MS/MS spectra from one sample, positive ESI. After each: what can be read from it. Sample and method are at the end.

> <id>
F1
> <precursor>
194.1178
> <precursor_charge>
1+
194.118	999 <C11H16NO2+ precursor>
188.926	10
150.031	10
135.044	554 <C8H7O2+ (C3H9N lost)>
107.049	22
59.074	12
58.066	144 <C3H8N+ (C8H8O2 lost)>
Result: [M]+ of C11H16NO2; best candidate, uncertain: (4-carboxyphenyl)methyl-trimethylazanium, C[N+](C)(C)Cc1ccc(C(=O)O)cc1. Confidence 0.58. Retention 2 s.
Possible structures for C11H16NO2 [M]+ (probability): (4-carboxyphenyl)methyl-trimethylazanium, C[N+](C)(C)Cc1ccc(C(=O)O)cc1: 0.58 | (3-carboxyphenyl)methyl-trimethylazanium, C[N+](C)(C)Cc1cccc(C(=O)O)c1: 0.06 | not listed: 0.36

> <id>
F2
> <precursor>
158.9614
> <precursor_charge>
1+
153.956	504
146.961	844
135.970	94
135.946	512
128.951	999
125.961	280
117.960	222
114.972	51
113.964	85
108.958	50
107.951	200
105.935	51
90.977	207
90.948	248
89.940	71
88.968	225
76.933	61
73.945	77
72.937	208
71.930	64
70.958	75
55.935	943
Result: Reads as inorganic or metal-containing ion. Confidence 0.80. Retention 3 s.

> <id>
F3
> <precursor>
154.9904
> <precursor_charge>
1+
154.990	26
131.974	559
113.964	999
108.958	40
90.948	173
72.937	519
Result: Reads as inorganic or metal-containing ion. Confidence 0.80. Retention 34 s.

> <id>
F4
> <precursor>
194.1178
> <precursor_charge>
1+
194.118	999 <C11H16NO2+ precursor>
135.044	506 <C8H7O2+ (C3H9N lost)>
117.016	11
107.049	17
84.924	10
59.073	17
58.066	155 <C3H8N+ (C8H8O2 lost)>
55.979	11
Result: [M]+ of C11H16NO2; best candidate, uncertain: (4-carboxyphenyl)methyl-trimethylazanium, C[N+](C)(C)Cc1ccc(C(=O)O)cc1. Confidence 0.58. Retention 48 s.
Possible structures for C11H16NO2 [M]+ (probability): (4-carboxyphenyl)methyl-trimethylazanium, C[N+](C)(C)Cc1ccc(C(=O)O)cc1: 0.58 | (3-carboxyphenyl)methyl-trimethylazanium, C[N+](C)(C)Cc1cccc(C(=O)O)c1: 0.06 | not listed: 0.36

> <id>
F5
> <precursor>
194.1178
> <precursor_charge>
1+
194.118	999 <C11H16NO2+ precursor>
135.044	530 <C8H7O2+ (C3H9N lost)>
117.050	9
107.049	25 <C7H7O+ (C4H9NO lost)>
104.128	8
58.066	150 <C3H8N+ (C8H8O2 lost)>
Result: [M]+ of C11H16NO2; best candidate, uncertain: (4-carboxyphenyl)methyl-trimethylazanium, C[N+](C)(C)Cc1ccc(C(=O)O)cc1. Confidence 0.58. Retention 109 s.
Possible structures for C11H16NO2 [M]+ (probability): (4-carboxyphenyl)methyl-trimethylazanium, C[N+](C)(C)Cc1ccc(C(=O)O)cc1: 0.58 | (3-carboxyphenyl)methyl-trimethylazanium, C[N+](C)(C)Cc1cccc(C(=O)O)c1: 0.06 | not listed: 0.36

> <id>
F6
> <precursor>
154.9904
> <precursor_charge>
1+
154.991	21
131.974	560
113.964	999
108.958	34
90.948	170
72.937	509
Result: Reads as inorganic or metal-containing ion. Confidence 0.80. Retention 119 s.

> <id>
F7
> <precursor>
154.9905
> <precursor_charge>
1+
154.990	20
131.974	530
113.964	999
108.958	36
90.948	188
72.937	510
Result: Reads as inorganic or metal-containing ion. Confidence 0.80. Retention 149 s.

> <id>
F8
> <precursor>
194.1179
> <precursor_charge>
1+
194.118	999 <C11H16NO2+ precursor>
173.898	8
136.155	8
135.044	447 <C8H7O2+ (C3H9N lost)>
111.968	8
107.050	15
59.073	6
58.066	148 <C3H8N+ (C8H8O2 lost)>
51.001	7
Result: [M]+ of C11H16NO2; best candidate, uncertain: (4-carboxyphenyl)methyl-trimethylazanium, C[N+](C)(C)Cc1ccc(C(=O)O)cc1. Confidence 0.58. Retention 154 s.
Possible structures for C11H16NO2 [M]+ (probability): (4-carboxyphenyl)methyl-trimethylazanium, C[N+](C)(C)Cc1ccc(C(=O)O)cc1: 0.58 | (3-carboxyphenyl)methyl-trimethylazanium, C[N+](C)(C)Cc1cccc(C(=O)O)c1: 0.06 | not listed: 0.36

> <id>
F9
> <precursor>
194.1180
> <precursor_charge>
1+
194.118	999 <C11H16NO2+ precursor>
188.035	9
135.044	470 <C8H7O2+ (C3H9N lost)>
111.968	12
107.049	17
64.016	8
60.030	7
58.961	11
58.066	178 <C3H8N+ (C8H8O2 lost)>
Result: [M]+ of C11H16NO2; best candidate, uncertain: (4-carboxyphenyl)methyl-trimethylazanium, C[N+](C)(C)Cc1ccc(C(=O)O)cc1. Confidence 0.58. Retention 185 s.
Possible structures for C11H16NO2 [M]+ (probability): (4-carboxyphenyl)methyl-trimethylazanium, C[N+](C)(C)Cc1ccc(C(=O)O)cc1: 0.58 | (3-carboxyphenyl)methyl-trimethylazanium, C[N+](C)(C)Cc1cccc(C(=O)O)c1: 0.06 | not listed: 0.36

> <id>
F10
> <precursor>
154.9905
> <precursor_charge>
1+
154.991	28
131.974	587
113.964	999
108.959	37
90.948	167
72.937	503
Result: Reads as inorganic or metal-containing ion. Confidence 0.80. Retention 211 s.

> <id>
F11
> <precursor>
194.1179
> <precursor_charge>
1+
194.118	999 <C11H16NO2+ precursor>
170.973	12
135.044	459 <C8H7O2+ (C3H9N lost)>
129.979	15
124.890	8
124.087	9
111.968	10
107.049	19 <C7H7O+ (C4H9NO lost)>
58.961	10
58.066	131 <C3H8N+ (C8H8O2 lost)>
Result: [M]+ of C11H16NO2; best candidate, uncertain: (4-carboxyphenyl)methyl-trimethylazanium, C[N+](C)(C)Cc1ccc(C(=O)O)cc1. Confidence 0.58. Retention 215 s.
Possible structures for C11H16NO2 [M]+ (probability): (4-carboxyphenyl)methyl-trimethylazanium, C[N+](C)(C)Cc1ccc(C(=O)O)cc1: 0.58 | (3-carboxyphenyl)methyl-trimethylazanium, C[N+](C)(C)Cc1cccc(C(=O)O)c1: 0.06 | not listed: 0.36

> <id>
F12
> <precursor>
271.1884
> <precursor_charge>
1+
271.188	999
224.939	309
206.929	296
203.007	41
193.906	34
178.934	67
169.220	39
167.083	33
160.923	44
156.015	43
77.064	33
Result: Reads as inorganic or metal-containing ion. Confidence 0.80. Retention 241 s.

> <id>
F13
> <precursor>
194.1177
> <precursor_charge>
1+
194.118	999 <C11H16NO2+ precursor>
135.044	528 <C8H7O2+ (C3H9N lost)>
129.980	12
124.087	10
111.968	20
107.049	20
58.066	159 <C3H8N+ (C8H8O2 lost)>
Result: [M]+ of C11H16NO2; best candidate, uncertain: (4-carboxyphenyl)methyl-trimethylazanium, C[N+](C)(C)Cc1ccc(C(=O)O)cc1. Confidence 0.58. Retention 246 s.
Possible structures for C11H16NO2 [M]+ (probability): (4-carboxyphenyl)methyl-trimethylazanium, C[N+](C)(C)Cc1ccc(C(=O)O)cc1: 0.58 | (3-carboxyphenyl)methyl-trimethylazanium, C[N+](C)(C)Cc1cccc(C(=O)O)c1: 0.06 | not listed: 0.36

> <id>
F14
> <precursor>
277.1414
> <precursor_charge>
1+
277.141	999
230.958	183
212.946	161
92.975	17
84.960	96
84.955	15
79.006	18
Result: The ion is C14H22NaO4+. Another ion of the same compound would help confirm this. Retention 248 s.

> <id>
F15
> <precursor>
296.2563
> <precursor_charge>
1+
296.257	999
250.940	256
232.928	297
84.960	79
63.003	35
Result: Reads as inorganic or metal-containing ion. Confidence 0.80. Retention 254 s.

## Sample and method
MS platform: Q Exactive
Sample: run type: blank
Data set: Pilot Data - Human Rheumatoid arthritis
Tags: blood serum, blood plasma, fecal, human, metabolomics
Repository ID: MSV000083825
